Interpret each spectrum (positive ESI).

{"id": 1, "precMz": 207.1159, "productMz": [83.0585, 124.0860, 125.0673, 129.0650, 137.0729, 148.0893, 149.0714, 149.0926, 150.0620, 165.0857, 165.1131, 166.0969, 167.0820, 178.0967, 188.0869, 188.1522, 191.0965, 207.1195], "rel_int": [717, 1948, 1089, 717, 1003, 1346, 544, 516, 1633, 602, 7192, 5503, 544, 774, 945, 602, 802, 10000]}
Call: No confident match or formula. Retention time: 9.3 min.

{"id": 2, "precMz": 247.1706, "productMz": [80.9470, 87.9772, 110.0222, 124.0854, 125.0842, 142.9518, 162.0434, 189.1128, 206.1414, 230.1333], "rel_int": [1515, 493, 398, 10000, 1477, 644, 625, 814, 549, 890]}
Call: Tentative composition C16H23O2+. This scan alone may not settle the call. Some main peaks are unassigned, so the spectrum may be mixed. Retention time: 9.3 min.

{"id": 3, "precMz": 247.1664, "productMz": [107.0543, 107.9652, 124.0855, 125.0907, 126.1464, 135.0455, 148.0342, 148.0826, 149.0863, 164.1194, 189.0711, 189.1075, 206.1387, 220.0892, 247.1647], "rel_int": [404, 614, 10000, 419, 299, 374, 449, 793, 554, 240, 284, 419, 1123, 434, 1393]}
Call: Tentative composition C12H19N6+. This scan alone may not settle the call. Retention time: 9.3 min.

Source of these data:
Acquired on: maXis
Study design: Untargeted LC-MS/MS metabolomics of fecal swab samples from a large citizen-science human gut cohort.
Run type: blank
Data set: AmericanGut3K dataset
